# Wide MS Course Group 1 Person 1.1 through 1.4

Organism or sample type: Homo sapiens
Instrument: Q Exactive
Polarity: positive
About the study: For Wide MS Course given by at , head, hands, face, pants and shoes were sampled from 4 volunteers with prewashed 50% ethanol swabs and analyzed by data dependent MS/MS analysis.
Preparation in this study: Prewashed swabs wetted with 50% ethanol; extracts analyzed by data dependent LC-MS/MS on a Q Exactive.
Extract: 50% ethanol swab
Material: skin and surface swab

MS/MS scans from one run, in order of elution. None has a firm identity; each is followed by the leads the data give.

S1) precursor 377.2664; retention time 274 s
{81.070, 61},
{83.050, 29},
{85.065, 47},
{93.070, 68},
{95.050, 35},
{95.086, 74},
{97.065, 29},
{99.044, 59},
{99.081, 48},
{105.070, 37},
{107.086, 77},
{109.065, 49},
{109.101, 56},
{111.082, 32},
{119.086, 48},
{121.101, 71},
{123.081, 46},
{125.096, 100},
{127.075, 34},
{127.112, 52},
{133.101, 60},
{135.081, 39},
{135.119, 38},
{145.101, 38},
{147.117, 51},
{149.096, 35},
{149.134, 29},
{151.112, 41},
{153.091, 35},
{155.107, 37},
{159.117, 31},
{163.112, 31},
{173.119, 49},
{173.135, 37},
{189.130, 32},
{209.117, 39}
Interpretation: Tentative composition C23H37O4+. Confidence 0.81.
Peak formulas, by exact mass: 209.117 C12H17O3+; 163.112 C11H15O+; 159.117 C12H15+; 155.107 C9H15O2+; 151.112 C10H15O+; 147.117 C11H15+; 145.101 C11H13+; 127.112 C8H15O+; 127.075 C7H11O2+; 119.086 C9H11+; 109.101 C8H13+; 109.065 C7H9O+; 107.086 C8H11+; 105.070 C8H9+; 99.081 C6H11O+; 99.044 C5H7O2+; 97.065 C6H9O+; 95.086 C7H11+; 95.050 C6H7O+; 93.070 C7H9+; 85.065 C5H9O+; 83.050 C5H7O+; 81.070 C6H9+

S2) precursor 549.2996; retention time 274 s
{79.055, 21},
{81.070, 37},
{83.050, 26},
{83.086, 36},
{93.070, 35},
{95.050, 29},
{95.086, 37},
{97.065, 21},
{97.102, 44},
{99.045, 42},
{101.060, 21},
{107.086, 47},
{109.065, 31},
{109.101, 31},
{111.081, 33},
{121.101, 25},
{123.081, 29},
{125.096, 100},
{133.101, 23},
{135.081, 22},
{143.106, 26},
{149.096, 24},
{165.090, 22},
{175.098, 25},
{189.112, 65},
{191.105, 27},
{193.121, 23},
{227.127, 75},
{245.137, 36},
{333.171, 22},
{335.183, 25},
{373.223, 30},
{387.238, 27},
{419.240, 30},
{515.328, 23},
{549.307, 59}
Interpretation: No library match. No confident formula. Low-mass fragments fit 143.106 C8H15O2+, 111.081 C7H11O+, 109.101 C8H13+, 109.065 C7H9O+, 107.086 C8H11+, 101.060 C5H9O2+, 99.045 C5H7O2+, 97.102 C7H13+, 97.065 C6H9O+, 95.086 C7H11+, 95.050 C6H7O+, 93.070 C7H9+, 83.086 C6H11+, 83.050 C5H7O+, 81.070 C6H9+, 79.055 C6H7+.

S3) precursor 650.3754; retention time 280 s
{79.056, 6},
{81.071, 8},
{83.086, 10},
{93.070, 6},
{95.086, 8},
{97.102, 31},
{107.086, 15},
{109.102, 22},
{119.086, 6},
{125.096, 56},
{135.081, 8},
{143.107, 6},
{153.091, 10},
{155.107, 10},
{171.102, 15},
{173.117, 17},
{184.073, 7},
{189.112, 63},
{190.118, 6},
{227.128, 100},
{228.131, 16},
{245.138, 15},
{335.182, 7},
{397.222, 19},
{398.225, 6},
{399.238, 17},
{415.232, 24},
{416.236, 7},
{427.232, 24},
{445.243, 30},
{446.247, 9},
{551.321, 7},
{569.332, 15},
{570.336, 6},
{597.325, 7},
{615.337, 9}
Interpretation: Tentative composition C31H56NO13+.
Peak formulas, by exact mass: 615.337 C31H51O12+ (H2O + NH3 lost); 597.325 C31H49O11+ (2 H2O + NH3 lost); 569.332 C30H49O10+ (CH7NO3 lost); 551.321 C30H47O9+ (CH9NO4 lost); 445.243 C22H37O9+; 427.232 C22H35O8+; 415.232 C21H35O8+; 399.238 C21H35O7+; 397.222 C21H33O7+; 245.138 C12H21O5+; 227.128 C12H19O4+; 189.112 C9H17O4+; 173.117 C9H17O3+; 171.102 C9H15O3+; 155.107 C9H15O2+; 143.107 C8H15O2+; 119.086 C9H11+; 109.102 C8H13+; 107.086 C8H11+; 97.102 C7H13+; 95.086 C7H11+; 93.070 C7H9+; 83.086 C6H11+

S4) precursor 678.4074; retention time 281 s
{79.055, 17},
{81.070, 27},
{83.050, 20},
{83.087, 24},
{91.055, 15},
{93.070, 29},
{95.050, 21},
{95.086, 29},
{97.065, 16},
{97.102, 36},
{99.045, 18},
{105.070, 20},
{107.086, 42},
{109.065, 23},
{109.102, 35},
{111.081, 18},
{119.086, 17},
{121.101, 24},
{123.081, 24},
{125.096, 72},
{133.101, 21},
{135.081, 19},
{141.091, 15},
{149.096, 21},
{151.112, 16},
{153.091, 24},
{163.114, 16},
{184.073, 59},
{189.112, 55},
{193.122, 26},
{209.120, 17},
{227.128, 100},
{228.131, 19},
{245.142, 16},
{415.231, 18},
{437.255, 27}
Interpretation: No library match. No confident formula. Low-mass fragments fit 151.112 C10H15O+, 141.091 C8H13O2+, 119.086 C9H11+, 111.081 C7H11O+, 109.102 C8H13+, 109.065 C7H9O+, 107.086 C8H11+, 105.070 C8H9+, 97.102 C7H13+, 97.065 C6H9O+, 95.086 C7H11+, 95.050 C6H7O+, 93.070 C7H9+, 91.055 C7H7+, 83.050 C5H7O+, 81.070 C6H9+, 79.055 C6H7+.

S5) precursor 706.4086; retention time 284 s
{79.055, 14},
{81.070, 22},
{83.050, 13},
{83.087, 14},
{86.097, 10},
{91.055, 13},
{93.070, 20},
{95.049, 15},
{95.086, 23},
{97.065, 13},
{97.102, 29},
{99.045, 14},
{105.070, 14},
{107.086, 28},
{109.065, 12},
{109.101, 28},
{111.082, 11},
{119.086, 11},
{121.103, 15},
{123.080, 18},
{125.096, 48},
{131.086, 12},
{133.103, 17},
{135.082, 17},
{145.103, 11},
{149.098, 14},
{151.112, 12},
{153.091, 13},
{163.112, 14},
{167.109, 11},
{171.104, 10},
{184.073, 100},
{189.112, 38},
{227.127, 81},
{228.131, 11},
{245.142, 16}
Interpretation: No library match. No confident formula. Low-mass fragments fit 163.112 C11H15O+, 151.112 C10H15O+, 131.086 C10H11+, 119.086 C9H11+, 109.101 C8H13+, 109.065 C7H9O+, 107.086 C8H11+, 105.070 C8H9+, 99.045 C5H7O2+, 97.102 C7H13+, 97.065 C6H9O+, 95.086 C7H11+, 95.049 C6H7O+, 93.070 C7H9+, 91.055 C7H7+, 86.097 C5H12N+, 83.050 C5H7O+, 81.070 C6H9+, 79.055 C6H7+.

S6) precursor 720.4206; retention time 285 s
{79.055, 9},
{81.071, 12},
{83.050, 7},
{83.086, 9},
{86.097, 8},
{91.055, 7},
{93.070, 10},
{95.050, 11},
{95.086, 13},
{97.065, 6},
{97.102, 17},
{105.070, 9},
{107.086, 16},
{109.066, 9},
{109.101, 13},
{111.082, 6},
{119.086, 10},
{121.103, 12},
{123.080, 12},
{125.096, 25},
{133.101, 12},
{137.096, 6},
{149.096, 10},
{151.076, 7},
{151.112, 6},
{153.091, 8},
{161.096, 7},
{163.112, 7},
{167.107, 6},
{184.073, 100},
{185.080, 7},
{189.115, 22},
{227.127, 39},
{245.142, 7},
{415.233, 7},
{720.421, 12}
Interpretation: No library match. No confident formula. Low-mass fragments fit 163.112 C11H15O+, 151.112 C10H15O+, 137.096 C9H13O+, 119.086 C9H11+, 109.101 C8H13+, 107.086 C8H11+, 105.070 C8H9+, 97.102 C7H13+, 97.065 C6H9O+, 95.086 C7H11+, 95.050 C6H7O+, 93.070 C7H9+, 91.055 C7H7+, 86.097 C5H12N+, 83.086 C6H11+, 83.050 C5H7O+, 79.055 C6H7+.

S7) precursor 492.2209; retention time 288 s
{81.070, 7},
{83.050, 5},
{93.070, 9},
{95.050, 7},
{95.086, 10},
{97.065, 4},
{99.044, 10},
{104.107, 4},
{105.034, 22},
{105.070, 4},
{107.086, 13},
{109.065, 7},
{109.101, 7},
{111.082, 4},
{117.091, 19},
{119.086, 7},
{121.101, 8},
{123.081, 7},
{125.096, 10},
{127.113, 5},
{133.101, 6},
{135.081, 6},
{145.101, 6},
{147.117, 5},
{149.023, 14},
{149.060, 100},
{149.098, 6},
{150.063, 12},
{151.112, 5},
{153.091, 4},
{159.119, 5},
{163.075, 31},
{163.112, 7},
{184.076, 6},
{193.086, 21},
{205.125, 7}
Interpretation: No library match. Ranked ion formulas (unconfirmed): C29H34NO4S+ 0.15; C25H34NO9+ 0.10. Low-mass fragments fit 163.112 C11H15O+, 147.117 C11H15+, 145.101 C11H13+, 119.086 C9H11+, 117.091 C6H13O2+, 109.101 C8H13+, 109.065 C7H9O+, 107.086 C8H11+, 99.044 C5H7O2+, 95.086 C7H11+, 95.050 C6H7O+, 93.070 C7H9+, 81.070 C6H9+.

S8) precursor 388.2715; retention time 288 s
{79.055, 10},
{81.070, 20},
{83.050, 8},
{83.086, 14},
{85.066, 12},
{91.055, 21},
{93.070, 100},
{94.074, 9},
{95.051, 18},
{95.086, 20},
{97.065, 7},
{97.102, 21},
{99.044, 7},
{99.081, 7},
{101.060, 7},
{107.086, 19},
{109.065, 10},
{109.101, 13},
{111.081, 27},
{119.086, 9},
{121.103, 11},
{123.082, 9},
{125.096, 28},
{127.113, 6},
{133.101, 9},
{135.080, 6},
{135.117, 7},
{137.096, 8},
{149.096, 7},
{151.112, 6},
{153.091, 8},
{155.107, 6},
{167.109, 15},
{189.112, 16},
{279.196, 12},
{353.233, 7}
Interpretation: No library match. No confident formula. Low-mass fragments fit 155.107 C9H15O2+, 151.112 C10H15O+, 137.096 C9H13O+, 135.117 C10H15+, 119.086 C9H11+, 111.081 C7H11O+, 109.101 C8H13+, 109.065 C7H9O+, 107.086 C8H11+, 101.060 C5H9O2+, 99.081 C6H11O+, 99.044 C5H7O2+, 97.102 C7H13+, 97.065 C6H9O+, 95.086 C7H11+, 93.070 C7H9+, 91.055 C7H7+, 83.086 C6H11+, 83.050 C5H7O+, 81.070 C6H9+, 79.055 C6H7+. Commonly read as 91.055 (benzyl or tropylium), though other structures fit.

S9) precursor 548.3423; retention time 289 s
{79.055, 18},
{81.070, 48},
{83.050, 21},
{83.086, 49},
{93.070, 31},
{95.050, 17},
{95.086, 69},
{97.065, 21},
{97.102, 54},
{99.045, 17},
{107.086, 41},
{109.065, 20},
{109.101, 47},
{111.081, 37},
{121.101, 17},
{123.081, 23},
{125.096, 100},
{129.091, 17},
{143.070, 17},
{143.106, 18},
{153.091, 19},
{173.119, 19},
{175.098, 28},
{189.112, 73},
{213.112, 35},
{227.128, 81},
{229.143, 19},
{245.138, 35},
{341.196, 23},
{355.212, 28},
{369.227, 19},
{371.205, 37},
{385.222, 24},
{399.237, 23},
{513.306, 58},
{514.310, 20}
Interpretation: Tentative composition C27H50NO10+. This spectrum alone may not be enough to confirm it. Confidence 0.69.
Structure candidates for C27H46O10 [M+NH4]+, most likely first: CCCCCC=CCC=CCCCCCCCC(=O)OCC(O)COC1OC(C(=O)O)C(O)C(O)C1O (0.12); not listed (0.88)
Peak formulas, by exact mass: 513.306 C27H45O9+ (H2O + NH3 lost); 399.237 C21H35O7+; 385.222 C20H33O7+; 369.227 C20H33O6+; 355.212 C19H31O6+; 341.196 C18H29O6+; 245.138 C12H21O5+; 229.143 C12H21O4+; 227.128 C12H19O4+; 213.112 C11H17O4+; 189.112 C9H17O4+; 143.106 C8H15O2+; 143.070 C7H11O3+; 129.091 C7H13O2+; 111.081 C7H11O+; 109.101 C8H13+; 109.065 C7H9O+; 107.086 C8H11+; 99.045 C5H7O2+; 97.102 C7H13+; 97.065 C6H9O+; 95.086 C7H11+; 95.050 C6H7O+; 93.070 C7H9+; 83.086 C6H11+; 83.050 C5H7O+; 81.070 C6H9+; 79.055 C6H7+

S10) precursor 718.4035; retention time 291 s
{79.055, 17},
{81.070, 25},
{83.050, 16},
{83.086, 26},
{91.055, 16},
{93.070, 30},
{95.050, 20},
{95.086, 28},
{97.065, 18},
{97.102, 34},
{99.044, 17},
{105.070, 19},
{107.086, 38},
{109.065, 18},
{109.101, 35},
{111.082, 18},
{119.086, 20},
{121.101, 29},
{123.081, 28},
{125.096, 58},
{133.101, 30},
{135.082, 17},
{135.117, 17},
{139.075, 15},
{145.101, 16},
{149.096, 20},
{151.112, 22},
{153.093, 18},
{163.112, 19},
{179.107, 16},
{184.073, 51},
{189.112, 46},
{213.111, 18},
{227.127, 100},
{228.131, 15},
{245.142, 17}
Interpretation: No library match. No confident formula. Low-mass fragments fit 163.112 C11H15O+, 151.112 C10H15O+, 145.101 C11H13+, 135.117 C10H15+, 119.086 C9H11+, 109.101 C8H13+, 109.065 C7H9O+, 107.086 C8H11+, 105.070 C8H9+, 99.044 C5H7O2+, 97.102 C7H13+, 97.065 C6H9O+, 95.086 C7H11+, 95.050 C6H7O+, 93.070 C7H9+, 91.055 C7H7+, 83.086 C6H11+, 83.050 C5H7O+, 81.070 C6H9+, 79.055 C6H7+. Commonly read as 91.055 (benzyl or tropylium), though other structures fit.

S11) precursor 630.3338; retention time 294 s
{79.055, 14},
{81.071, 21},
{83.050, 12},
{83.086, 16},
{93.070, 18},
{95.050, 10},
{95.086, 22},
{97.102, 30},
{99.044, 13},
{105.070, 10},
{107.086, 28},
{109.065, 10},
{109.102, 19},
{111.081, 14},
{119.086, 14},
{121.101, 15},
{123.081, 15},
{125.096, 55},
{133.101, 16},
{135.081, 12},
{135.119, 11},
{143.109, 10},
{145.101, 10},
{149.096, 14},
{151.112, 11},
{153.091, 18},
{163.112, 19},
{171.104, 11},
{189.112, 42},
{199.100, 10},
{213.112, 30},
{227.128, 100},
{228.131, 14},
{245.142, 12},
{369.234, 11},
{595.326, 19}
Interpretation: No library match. Ranked ion formulas (unconfirmed): C27H52NO15+ 0.69. Top candidate: [M+NH4]+ of C27H48O15. Assuming C27H52NO15+: main product ions: 227.128 C12H19O4+, 213.112 C11H17O4+, 189.112 C9H17O4+, 163.112 C11H15O+, 151.112 C10H15O+, 145.101 C11H13+, 119.086 C9H11+, 111.081 C7H11O+, 109.102 C8H13+, 109.065 C7H9O+, 107.086 C8H11+, 105.070 C8H9+, 99.044 C5H7O2+, 97.102 C7H13+, 95.086 C7H11+, 95.050 C6H7O+, 93.070 C7H9+, 83.086 C6H11+, 83.050 C5H7O+, 81.071 C6H9+, 79.055 C6H7+.

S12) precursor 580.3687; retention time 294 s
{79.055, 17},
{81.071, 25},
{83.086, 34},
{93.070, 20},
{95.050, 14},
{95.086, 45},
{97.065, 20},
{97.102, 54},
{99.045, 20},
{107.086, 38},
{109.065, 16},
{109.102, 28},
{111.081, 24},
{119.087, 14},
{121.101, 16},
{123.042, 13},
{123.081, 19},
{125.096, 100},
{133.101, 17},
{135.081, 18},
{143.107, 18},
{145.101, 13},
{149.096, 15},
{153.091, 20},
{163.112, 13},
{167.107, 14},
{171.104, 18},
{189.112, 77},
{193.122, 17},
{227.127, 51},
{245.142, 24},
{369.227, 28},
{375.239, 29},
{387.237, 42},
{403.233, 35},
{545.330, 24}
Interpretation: Tentative composition C28H54NO11+. This ion alone may not settle the call. Confidence 0.82.
Peak formulas, by exact mass: 403.233 C20H35O8+; 387.237 C20H35O7+; 375.239 C19H35O7+; 245.142 C15H19NO2+•; 227.127 C12H19O4+; 193.122 C12H17O2+; 189.112 C9H17O4+; 171.104 C12H13N+•; 167.107 C10H15O2+; 163.112 C11H15O+; 145.101 C11H13+; 143.107 C8H15O2+; 111.081 C7H11O+; 109.102 C8H13+; 109.065 C7H9O+; 107.086 C8H11+; 99.045 C5H7O2+; 97.102 C7H13+; 97.065 C6H9O+; 95.086 C7H11+; 95.050 C6H7O+; 93.070 C7H9+; 83.086 C6H11+; 81.071 C6H9+; 79.055 C6H7+

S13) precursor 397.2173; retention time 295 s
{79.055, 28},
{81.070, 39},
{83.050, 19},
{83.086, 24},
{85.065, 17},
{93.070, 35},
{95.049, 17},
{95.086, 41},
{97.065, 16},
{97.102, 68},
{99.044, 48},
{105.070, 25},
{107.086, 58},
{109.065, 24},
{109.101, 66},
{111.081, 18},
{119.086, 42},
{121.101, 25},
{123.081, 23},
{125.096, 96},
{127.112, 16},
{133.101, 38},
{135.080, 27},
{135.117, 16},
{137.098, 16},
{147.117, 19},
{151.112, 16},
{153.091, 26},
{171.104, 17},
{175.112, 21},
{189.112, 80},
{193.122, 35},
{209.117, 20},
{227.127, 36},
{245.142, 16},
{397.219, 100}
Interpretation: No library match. Ranked ion formulas (unconfirmed): C18H38O5PS+ 0.64. Top candidate: [M+H]+ of C18H37O5PS. Assuming C18H38O5PS+: main product ions: 193.122 C12H17O2+, 175.112 C12H15O+, 151.112 C10H15O+, 147.117 C11H15+, 135.117 C10H15+, 127.112 C8H15O+, 119.086 C9H11+, 111.081 C7H11O+, 109.101 C8H13+, 109.065 C7H9O+, 107.086 C8H11+, 105.070 C8H9+, 99.044 C5H7O2+, 97.102 C7H13+, 97.065 C6H9O+, 95.086 C7H11+, 95.049 C6H7O+, 93.070 C7H9+, 85.065 C5H9O+, 83.086 C6H11+, 83.050 C5H7O+, 81.070 C6H9+, 79.055 C6H7+.

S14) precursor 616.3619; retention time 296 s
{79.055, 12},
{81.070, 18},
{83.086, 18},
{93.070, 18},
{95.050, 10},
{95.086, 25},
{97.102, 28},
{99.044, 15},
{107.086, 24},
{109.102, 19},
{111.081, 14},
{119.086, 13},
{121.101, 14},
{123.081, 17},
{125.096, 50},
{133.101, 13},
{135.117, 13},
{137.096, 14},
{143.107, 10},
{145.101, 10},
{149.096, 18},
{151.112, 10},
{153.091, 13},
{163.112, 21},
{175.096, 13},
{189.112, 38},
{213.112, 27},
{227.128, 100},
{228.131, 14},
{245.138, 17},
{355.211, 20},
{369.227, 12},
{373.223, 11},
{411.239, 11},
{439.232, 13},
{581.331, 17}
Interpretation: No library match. Ranked ion formulas (unconfirmed): C38H50NO6+ 0.33. Low-mass fragments fit 163.112 C11H15O+, 151.112 C10H15O+, 145.101 C11H13+, 143.107 C8H15O2+, 137.096 C9H13O+, 135.117 C10H15+, 119.086 C9H11+, 111.081 C7H11O+, 109.102 C8H13+, 107.086 C8H11+, 99.044 C5H7O2+, 97.102 C7H13+, 95.086 C7H11+, 95.050 C6H7O+, 93.070 C7H9+, 83.086 C6H11+, 81.070 C6H9+, 79.055 C6H7+.

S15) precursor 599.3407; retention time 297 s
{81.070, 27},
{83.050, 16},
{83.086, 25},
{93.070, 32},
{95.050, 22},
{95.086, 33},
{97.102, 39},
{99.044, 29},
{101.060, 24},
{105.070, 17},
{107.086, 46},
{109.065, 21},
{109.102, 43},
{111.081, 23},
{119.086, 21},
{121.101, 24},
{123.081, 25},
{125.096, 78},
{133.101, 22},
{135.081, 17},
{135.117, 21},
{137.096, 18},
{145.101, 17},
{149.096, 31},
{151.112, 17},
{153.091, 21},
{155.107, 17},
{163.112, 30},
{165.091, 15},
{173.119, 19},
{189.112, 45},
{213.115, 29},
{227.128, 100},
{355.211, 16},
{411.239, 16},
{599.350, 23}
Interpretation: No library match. Ranked ion formulas (unconfirmed): C31H51O11+ 0.67. Top candidate: [M+H]+ of C31H50O11. Assuming C31H51O11+: assigned ions: 411.239 C22H35O7+, 355.211 C19H31O6+, 227.128 C12H19O4+, 189.112 C9H17O4+, 165.091 C10H13O2+, 163.112 C11H15O+, 155.107 C9H15O2+, 151.112 C10H15O+, 145.101 C11H13+, 137.096 C9H13O+, 135.117 C10H15+, 119.086 C9H11+, 111.081 C7H11O+, 109.102 C8H13+, 109.065 C7H9O+, 107.086 C8H11+, 105.070 C8H9+, 101.060 C5H9O2+, 99.044 C5H7O2+, 97.102 C7H13+, 95.086 C7H11+, 95.050 C6H7O+, 93.070 C7H9+, 83.086 C6H11+, 83.050 C5H7O+, 81.070 C6H9+.
